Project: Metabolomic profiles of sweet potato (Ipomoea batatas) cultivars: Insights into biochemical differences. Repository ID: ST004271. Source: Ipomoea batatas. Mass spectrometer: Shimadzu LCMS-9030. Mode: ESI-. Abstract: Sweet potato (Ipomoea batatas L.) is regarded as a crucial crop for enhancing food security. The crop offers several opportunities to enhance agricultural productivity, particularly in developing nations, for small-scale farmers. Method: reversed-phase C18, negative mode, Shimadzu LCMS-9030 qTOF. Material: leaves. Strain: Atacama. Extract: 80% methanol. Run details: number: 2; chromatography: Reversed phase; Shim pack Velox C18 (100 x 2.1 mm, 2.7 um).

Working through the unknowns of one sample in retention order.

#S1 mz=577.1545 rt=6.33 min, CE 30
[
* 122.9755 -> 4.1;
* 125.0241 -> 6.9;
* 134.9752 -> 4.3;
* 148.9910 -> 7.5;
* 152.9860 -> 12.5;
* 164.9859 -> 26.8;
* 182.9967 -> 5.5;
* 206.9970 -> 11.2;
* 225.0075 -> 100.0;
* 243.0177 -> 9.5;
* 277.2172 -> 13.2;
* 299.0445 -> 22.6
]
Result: Tentative formulas, best first: C31H29O9S-, score 0.68. Top candidate: [M-H]- of C31H30O9S. Under C31H29O9S-: main product ions: 299.0445 C9H15O9S-, 243.0177 C6H11O8S-, 225.0075 C6H9O7S-, 206.9970 C6H7O6S-, 182.9967 C4H7O6S-, 164.9859 C4H5O5S-, 152.9860 C3H5O5S-, 148.9910 C4H5O4S-, 134.9752 C3H3O4S-, 125.0241 C6H5O3-, 122.9755 C2H3O4S-. The spectrum may be mixed.

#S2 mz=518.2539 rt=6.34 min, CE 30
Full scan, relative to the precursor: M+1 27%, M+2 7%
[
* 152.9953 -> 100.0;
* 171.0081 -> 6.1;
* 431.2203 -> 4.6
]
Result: [M-H]- of LPS 18:3, C24H42NO9P.
Peak formulas, by exact mass: 152.9953: C3H6O5P-; 431.2203: C21H36O7P-

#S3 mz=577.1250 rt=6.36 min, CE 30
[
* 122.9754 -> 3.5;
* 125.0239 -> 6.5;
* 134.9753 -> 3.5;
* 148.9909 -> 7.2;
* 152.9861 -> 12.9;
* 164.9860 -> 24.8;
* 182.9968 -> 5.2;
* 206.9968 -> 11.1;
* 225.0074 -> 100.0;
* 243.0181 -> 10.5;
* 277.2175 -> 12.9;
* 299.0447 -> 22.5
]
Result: Tentative formulas, best first: C23H29O15S-, score 0.92. Top candidate: [M-H]- of C23H30O15S. Under C23H29O15S-: assigned ions: 299.0447 C9H15O9S-, 243.0181 C6H11O8S-, 225.0074 C6H9O7S-, 206.9968 C6H7O6S-, 182.9968 C4H7O6S-, 164.9860 C4H5O5S-, 152.9861 C3H5O5S-, 148.9909 C4H5O4S-, 125.0239 C6H5O3-. The spectrum may be mixed.

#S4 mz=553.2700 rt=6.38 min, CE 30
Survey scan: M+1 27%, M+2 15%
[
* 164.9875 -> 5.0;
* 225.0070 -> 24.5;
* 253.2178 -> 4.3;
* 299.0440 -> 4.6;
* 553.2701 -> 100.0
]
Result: Tentatively CCCCCCC=CCCCCCCCC(=O)OC(CO)COC1OC(CS(=O)(=O)O)C(O)C(O)C1O or a related isomer (C25H46O11S, [M-H]-).
Peak formulas, by exact mass: 225.0070: C6H9O7S-; 253.2178: C16H29O2-; 299.0440: C9H15O9S-; 553.2701: C25H45O11S- (precursor)

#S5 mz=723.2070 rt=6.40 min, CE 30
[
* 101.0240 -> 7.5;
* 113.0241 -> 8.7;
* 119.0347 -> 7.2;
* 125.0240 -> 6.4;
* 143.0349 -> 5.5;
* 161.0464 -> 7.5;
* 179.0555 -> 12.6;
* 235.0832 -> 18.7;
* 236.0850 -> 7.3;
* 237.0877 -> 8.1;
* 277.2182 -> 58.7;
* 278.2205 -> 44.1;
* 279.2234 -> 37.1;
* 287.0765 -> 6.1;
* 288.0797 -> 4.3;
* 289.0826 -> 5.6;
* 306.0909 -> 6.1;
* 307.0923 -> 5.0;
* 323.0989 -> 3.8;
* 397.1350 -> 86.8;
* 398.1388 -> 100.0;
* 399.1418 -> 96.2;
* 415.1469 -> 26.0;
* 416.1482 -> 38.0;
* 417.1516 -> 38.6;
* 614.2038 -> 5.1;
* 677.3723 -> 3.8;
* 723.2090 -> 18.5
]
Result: Low-mass fragments fit 143.0349 C6H7O4-, 125.0240 C6H5O3-, 113.0241 C5H5O3-, 101.0240 C4H5O3-. The spectrum may be mixed.

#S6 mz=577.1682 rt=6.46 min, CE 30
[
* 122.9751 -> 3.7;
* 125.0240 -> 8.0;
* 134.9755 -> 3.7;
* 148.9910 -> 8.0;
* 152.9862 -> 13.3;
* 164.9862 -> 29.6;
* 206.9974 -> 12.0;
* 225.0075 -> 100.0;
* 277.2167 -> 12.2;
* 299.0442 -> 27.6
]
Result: Tentative formulas, best first: C18H35N4O13P2-, score 0.15. Low-mass fragments fit 125.0240 C6H5O3-. The spectrum may be mixed.

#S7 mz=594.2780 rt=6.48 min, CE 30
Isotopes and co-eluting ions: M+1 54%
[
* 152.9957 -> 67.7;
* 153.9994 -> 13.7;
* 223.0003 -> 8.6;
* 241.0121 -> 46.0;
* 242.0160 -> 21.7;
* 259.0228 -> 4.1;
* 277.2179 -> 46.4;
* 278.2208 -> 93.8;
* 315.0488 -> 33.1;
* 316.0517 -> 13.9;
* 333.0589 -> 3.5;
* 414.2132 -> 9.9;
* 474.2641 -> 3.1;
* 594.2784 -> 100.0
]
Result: The ion is C27H46O12P-. The selected precursor is its M+1 isotope peak.

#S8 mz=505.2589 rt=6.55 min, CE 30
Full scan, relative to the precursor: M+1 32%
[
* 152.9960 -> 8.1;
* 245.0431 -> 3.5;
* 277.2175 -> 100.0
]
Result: [M-H]- of LPG 18:3, C24H43O9P.
Peak formulas, by exact mass: 152.9960: C3H6O5P-; 277.2175: C18H29O2-

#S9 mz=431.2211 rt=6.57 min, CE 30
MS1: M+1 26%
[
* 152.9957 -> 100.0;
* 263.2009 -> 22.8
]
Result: Likely the lipid LPA 18:3 (C21H37O7P, [M-H]-).
Peak formulas, by exact mass: 152.9957: C3H6O5P-; 263.2009: C17H27O2-

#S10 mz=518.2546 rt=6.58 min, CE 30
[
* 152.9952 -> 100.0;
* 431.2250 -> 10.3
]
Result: [M-H]- of LPS 18:3, C24H42NO9P.
Peak formulas, by exact mass: 152.9952: C3H6O5P-

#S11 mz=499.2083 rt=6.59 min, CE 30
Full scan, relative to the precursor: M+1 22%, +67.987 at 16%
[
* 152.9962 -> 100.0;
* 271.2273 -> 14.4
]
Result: Likely the lipid LPA 18:3 (C21H37O7P, [M-H+HCOONa]-). This ion alone may not settle the call.
Peak formulas, by exact mass: 271.2273: C16H31O3-

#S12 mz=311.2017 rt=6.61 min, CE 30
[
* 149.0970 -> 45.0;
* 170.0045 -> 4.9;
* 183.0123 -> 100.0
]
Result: The ion is C21H27O2-. This scan alone may not settle the call. Much of the strong signal is not assigned to this ion. The spectrum may be mixed.

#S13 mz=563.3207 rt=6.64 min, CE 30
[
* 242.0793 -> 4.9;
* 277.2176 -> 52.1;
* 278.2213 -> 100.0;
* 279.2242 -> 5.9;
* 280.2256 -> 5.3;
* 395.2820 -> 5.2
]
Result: Best ion formula, uncertain: C27H49NO9P-. The selected precursor is its M+1 isotope peak. The spectrum may be mixed.

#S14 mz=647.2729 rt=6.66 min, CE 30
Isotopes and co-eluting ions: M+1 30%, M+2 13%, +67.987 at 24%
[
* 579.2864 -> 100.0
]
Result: The ion is C28H48NaO13S-. This ion alone may not settle the call.

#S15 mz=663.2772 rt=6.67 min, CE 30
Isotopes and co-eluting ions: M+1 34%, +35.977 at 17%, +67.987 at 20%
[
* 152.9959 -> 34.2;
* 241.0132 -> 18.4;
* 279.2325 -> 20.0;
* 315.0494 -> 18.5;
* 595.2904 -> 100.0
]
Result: The ion is C28H49NaO14P-. This ion alone may not settle the call.

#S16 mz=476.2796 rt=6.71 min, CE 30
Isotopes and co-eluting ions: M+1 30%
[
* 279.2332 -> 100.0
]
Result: Ion C23H43NO7P-, likely [M-H]- of C23H44NO7P; structure open. Likely class: Glycerophospholipids.
Peak formulas, by exact mass: 279.2332: C18H31O2-

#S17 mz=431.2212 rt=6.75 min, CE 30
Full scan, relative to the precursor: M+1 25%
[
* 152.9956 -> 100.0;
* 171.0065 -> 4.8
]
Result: Ion C21H36O7P-, likely [M-H]- of C21H37O7P; structure open.
Peak formulas, by exact mass: 152.9956: C3H6O5P-; 171.0065: C3H8O6P-

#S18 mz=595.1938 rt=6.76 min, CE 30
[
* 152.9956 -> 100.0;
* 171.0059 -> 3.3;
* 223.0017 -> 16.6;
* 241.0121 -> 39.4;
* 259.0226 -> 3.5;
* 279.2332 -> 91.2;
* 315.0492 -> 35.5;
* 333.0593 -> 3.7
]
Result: Tentative formulas, best first: C21H41O15P2-, score 0.66. Top candidate: [M-H]- of C21H42O15P2. Under C21H41O15P2-: fragments: 279.2332 C18H31O2-, 241.0121 C6H10O8P-, 223.0017 C6H8O7P-, 152.9956 C3H6O5P-. The spectrum may be mixed.

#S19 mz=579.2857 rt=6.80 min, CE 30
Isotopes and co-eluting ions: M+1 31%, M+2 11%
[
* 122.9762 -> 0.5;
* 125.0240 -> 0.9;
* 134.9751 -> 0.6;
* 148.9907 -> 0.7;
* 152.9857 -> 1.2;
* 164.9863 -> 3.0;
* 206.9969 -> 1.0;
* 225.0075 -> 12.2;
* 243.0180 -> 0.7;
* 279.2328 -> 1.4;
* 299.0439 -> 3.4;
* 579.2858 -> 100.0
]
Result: Likely the lipid SQMG 18:2 (C27H48O11S, [M-H]-).
Peak formulas, by exact mass: 122.9762: C2H3O4S-; 125.0240: C6H5O3-; 134.9751: C3H3O4S-; 148.9907: C4H5O4S-; 152.9857: C3H5O5S-; 164.9863: C4H5O5S-; 206.9969: C6H7O6S-; 225.0075: C6H9O7S-; 243.0180: C6H11O8S-; 279.2328: C18H31O2-; 299.0439: C9H15O9S-; 579.2858: C27H47O11S- (precursor)
